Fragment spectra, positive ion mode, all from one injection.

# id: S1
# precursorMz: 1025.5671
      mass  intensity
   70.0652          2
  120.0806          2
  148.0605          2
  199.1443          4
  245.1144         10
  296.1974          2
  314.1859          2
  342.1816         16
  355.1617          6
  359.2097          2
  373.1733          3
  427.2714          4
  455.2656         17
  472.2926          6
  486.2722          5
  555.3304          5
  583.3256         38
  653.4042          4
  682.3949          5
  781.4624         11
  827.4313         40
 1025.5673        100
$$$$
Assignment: Small ions: 120.0806 C8H10N+, 70.0652 C4H8N+. Elutes at 350 s.

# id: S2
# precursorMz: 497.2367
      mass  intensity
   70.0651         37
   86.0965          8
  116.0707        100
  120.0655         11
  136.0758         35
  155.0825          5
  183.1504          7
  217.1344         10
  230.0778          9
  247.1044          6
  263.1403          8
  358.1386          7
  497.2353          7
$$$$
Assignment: Small ions: 136.0758 C8H10NO+, 120.0655 C4H10NO3+, 116.0707 C5H10NO2+, 86.0965 C5H12N+, 70.0651 C4H8N+. Elutes at 360 s.

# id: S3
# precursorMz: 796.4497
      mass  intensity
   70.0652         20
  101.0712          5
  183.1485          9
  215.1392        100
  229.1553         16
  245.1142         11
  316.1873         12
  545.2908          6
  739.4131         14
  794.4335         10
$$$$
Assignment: Small ions: 101.0712 C4H9N2O+, 70.0652 C4H8N+. Elutes at 438 s.

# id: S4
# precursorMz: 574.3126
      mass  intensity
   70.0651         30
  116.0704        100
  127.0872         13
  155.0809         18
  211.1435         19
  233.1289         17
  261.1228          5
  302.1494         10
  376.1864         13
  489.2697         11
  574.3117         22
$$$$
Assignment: Small ions: 155.0809 C7H11N2O2+, 116.0704 C5H10NO2+, 70.0651 C4H8N+. Elutes at 480 s.

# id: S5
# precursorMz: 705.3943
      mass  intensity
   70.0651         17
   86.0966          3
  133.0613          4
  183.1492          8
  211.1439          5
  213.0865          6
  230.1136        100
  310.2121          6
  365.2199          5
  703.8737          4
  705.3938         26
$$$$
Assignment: Ranked ion formulas (unconfirmed): C37H57N2O11+ (84% of fragment height). Small ions: 70.0651 C4H8N+. Elutes at 417 s.

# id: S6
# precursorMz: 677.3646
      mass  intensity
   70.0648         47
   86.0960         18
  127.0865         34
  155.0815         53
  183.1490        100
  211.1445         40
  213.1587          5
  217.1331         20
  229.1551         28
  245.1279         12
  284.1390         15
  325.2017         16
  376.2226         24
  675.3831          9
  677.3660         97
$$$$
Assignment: C36H49N6O7+; most likely C36H48N6O7 as [M+H]+. No structure assigned. Likely class: Polypeptides. (p = 0.90). Elutes at 402 s.
Chance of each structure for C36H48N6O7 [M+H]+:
  CC(C)CC(NC(=O)C1CCCN1C(=O)C(Cc1ccccc1)NC(=O)C1CCCN1C(=O)CN)C(=O)NC(Cc1ccccc1)C(=O)O (in silico) 0.11
  CCC(C)C(NC(=O)C1CCCN1C(=O)C(Cc1ccccc1)NC(=O)C1CCCN1C(=O)CN)C(=O)NC(Cc1ccccc1)C(=O)O (in silico) 0.05
  other 0.84
Fragment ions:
  70.0648 = C4H8N+
  86.0960 = C5H12N+
  127.0865 = C6H11N2O+
  155.0815 = C7H11N2O2+
  183.1490 = C10H19N2O+
  211.1445 = C11H19N2O2+
  213.1587 = C11H21N2O2+
  217.1331 = C13H17N2O+
  229.1551 = C11H21N2O3+
  245.1279 = C14H17N2O2+
  284.1390 = C16H18N3O2+
  325.2017 = C19H25N4O+
  376.2226 = C20H30N3O4+
  677.3660 = C36H49N6O7+ (precursor)

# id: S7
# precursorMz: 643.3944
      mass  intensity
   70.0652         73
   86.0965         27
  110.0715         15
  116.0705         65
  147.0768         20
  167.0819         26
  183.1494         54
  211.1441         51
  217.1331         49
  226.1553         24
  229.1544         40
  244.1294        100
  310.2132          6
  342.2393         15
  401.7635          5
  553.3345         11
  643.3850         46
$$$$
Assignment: Small ions: 116.0705 C5H10NO2+, 110.0715 C5H8N3+, 86.0965 C5H12N+, 70.0652 C4H8N+. Elutes at 395 s.

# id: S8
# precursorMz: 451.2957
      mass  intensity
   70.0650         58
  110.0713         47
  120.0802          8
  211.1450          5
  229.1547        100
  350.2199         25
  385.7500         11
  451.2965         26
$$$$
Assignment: Small ions: 120.0802 C8H10N+, 110.0713 C5H8N3+, 70.0650 C4H8N+. Elutes at 385 s.

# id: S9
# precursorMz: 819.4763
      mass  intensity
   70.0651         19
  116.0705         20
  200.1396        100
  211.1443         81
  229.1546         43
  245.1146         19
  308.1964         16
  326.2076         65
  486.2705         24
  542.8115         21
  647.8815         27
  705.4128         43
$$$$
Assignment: Small ions: 116.0705 C5H10NO2+, 70.0651 C4H8N+. Elutes at 403 s.

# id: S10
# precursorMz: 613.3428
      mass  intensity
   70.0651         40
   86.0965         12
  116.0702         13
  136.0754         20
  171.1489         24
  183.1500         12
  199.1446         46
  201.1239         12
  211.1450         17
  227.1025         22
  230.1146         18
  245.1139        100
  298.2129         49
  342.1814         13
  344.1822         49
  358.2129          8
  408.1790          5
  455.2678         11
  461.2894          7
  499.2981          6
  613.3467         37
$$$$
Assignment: Small ions: 171.1489 C9H19N2O+, 136.0754 C8H10NO+, 116.0702 C5H10NO2+, 86.0965 C5H12N+, 70.0651 C4H8N+. Elutes at 416 s.

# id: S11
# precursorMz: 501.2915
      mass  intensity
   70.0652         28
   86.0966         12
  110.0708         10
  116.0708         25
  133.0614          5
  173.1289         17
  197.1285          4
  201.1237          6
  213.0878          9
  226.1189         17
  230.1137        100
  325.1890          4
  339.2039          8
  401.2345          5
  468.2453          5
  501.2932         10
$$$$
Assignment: Small ions: 116.0708 C5H10NO2+, 110.0708 C5H8N3+, 86.0966 C5H12N+, 70.0652 C4H8N+. Elutes at 326 s.

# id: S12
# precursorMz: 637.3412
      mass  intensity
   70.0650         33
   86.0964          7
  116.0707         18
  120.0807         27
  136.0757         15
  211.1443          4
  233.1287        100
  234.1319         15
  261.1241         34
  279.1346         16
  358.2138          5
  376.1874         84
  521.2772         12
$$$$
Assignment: Small ions: 136.0757 C8H10NO+, 120.0807 C8H10N+, 116.0707 C5H10NO2+, 86.0964 C5H12N+, 70.0650 C4H8N+. Elutes at 303 s.

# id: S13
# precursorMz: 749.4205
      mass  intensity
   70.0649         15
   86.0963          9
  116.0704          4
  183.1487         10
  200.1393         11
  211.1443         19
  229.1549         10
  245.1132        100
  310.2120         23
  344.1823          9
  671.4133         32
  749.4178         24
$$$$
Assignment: Small ions: 86.0963 C5H12N+, 70.0649 C4H8N+. Elutes at 465 s.

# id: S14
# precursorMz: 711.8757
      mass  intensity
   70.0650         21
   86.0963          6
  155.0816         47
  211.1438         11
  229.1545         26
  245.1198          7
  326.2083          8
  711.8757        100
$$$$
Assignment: Small ions: 155.0816 C7H11N2O2+, 86.0963 C5H12N+, 70.0650 C4H8N+. Elutes at 481 s.

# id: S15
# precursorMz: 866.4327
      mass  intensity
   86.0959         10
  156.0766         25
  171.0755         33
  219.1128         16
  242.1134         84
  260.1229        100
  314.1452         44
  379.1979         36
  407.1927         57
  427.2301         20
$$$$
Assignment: Small ions: 171.0755 C7H11N2O3+, 156.0766 C6H10N3O2+, 86.0959 C5H12N+. Elutes at 548 s.

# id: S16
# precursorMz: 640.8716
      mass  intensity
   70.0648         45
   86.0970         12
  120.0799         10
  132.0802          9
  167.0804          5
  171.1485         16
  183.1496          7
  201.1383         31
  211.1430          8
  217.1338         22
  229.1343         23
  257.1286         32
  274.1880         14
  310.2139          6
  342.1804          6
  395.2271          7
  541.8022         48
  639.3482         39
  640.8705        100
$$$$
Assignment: Small ions: 171.1485 C9H19N2O+, 132.0802 C9H10N+, 70.0648 C4H8N+. Elutes at 342 s.

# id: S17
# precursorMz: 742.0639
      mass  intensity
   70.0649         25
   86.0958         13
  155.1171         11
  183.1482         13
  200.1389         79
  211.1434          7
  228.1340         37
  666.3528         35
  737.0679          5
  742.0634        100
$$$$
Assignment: Small ions: 155.1171 C8H15N2O+, 86.0958 C5H12N+, 70.0649 C4H8N+. Elutes at 464 s.

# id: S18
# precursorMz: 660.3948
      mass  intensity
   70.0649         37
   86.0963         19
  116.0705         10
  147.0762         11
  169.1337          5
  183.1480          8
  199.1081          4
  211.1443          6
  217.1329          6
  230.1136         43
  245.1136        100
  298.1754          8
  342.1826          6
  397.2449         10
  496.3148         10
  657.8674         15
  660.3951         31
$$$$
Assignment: Small ions: 147.0762 C5H11N2O3+, 116.0705 C5H10NO2+, 86.0963 C5H12N+, 70.0649 C4H8N+. Elutes at 399 s.

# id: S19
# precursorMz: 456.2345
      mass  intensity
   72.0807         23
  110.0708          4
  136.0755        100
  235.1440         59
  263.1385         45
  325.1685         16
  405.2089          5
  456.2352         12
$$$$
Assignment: Small ions: 136.0755 C8H10NO+, 72.0807 C4H10N+. Elutes at 380 s.

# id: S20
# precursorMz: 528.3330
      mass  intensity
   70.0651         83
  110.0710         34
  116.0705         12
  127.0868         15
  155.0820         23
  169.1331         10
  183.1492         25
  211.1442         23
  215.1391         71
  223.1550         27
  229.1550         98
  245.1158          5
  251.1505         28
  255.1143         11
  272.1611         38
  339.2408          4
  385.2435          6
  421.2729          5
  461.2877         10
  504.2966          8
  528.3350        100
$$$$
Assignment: Small ions: 169.1331 C9H17N2O+, 127.0868 C6H11N2O+, 116.0705 C5H10NO2+, 110.0710 C5H8N3+, 70.0651 C4H8N+. Elutes at 411 s.

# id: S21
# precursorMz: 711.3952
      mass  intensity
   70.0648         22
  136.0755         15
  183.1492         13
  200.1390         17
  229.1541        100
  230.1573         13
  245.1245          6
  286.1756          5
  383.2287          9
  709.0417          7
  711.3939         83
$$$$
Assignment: Small ions: 136.0755 C8H10NO+, 70.0648 C4H8N+. Elutes at 460 s.

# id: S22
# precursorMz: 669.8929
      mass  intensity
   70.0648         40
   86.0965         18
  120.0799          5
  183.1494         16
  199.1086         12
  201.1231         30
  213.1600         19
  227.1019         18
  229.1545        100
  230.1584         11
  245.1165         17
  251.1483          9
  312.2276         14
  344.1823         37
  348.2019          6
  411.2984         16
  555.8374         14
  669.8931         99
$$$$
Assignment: Small ions: 86.0965 C5H12N+, 70.0648 C4H8N+. Elutes at 449 s.

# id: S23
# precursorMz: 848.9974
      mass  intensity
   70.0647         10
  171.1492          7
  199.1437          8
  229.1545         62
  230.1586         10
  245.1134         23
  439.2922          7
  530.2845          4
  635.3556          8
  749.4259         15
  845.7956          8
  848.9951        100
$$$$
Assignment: Small ions: 171.1492 C9H19N2O+, 70.0647 C4H8N+. Elutes at 462 s.

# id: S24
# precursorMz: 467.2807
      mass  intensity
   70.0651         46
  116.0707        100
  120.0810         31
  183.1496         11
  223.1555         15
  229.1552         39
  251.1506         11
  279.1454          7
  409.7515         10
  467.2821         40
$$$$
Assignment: Small ions: 120.0810 C8H10N+, 116.0707 C5H10NO2+, 70.0651 C4H8N+. Elutes at 405 s.

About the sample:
Instrument: impact II
Run type: medium control
Dose: 30 uM
Extract: C18 solid-phase extraction
Medium: LB
Time: 24 h
Project: Burkholderia trimethoprim SCFM2vsLB
MassIVE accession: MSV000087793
